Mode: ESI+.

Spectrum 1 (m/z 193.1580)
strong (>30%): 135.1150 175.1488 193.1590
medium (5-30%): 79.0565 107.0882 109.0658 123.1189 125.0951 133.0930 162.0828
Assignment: The ion is C13H21O+. Retention time: 5.6 min.

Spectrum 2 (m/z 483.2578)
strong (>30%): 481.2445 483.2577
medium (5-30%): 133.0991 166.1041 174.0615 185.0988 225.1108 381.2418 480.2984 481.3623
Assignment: No formula scored well. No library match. Retention time: 4.1 min.

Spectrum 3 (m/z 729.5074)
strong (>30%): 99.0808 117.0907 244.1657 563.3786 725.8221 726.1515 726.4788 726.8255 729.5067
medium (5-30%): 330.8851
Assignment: Fragments with one fitting formula: 117.0907 C6H13O2+, 99.0808 C6H11O+. No formula scored well. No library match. Retention time: 9.6 min.

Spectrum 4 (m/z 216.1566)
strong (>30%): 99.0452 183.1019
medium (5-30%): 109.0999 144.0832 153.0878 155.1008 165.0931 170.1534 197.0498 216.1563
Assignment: No formula scored well. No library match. Retention time: 1.5 min.

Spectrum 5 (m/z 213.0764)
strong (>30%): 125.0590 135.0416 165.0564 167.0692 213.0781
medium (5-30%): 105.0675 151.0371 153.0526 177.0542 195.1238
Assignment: Losses from the precursor: 2 H2O to 177.0542. No formula scored well. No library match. Retention time: 0.8 min.

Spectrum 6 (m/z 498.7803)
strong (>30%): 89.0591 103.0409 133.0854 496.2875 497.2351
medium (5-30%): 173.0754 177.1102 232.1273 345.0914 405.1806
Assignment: Fragments with one fitting formula: 89.0591 C4H9O2+. Commonly read as 89.0591 (polyethylene glycol unit), though other structures fit. No formula scored well. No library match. Retention time: 3.3 min.
